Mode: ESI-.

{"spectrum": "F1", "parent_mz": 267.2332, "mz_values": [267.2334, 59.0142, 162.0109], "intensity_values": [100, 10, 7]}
Tentative composition C17H31O2-. This scan alone may not settle the call. Retention 5.4 min. Energy setting: 77.
Fragment ions: m/z 59.0142 C2H3O2- | m/z 267.2334 C17H31O2- (precursor)

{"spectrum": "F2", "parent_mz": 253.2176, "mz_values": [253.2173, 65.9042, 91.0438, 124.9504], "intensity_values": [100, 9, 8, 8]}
The ion is C16H29O2-. Retention 5.4 min. Energy setting: 77.

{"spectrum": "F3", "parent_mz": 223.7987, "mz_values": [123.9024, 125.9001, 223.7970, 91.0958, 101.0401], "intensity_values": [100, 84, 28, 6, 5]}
Reads as inorganic or metal-containing ion. This scan alone may not settle the call. Retention 5.4 min. Energy setting: 77.

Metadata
Sample origin: Escherichia coli
Mass spectrometer: Thermo Orbitrap Exploris 240
Preparation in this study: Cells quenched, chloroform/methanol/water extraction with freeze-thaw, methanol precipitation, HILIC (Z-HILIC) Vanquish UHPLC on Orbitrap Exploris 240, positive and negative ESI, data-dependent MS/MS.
Strain: clinical isolate
Treatment: untreated growth control
Time: 4 h
Material: bacterial cell pellet
Project: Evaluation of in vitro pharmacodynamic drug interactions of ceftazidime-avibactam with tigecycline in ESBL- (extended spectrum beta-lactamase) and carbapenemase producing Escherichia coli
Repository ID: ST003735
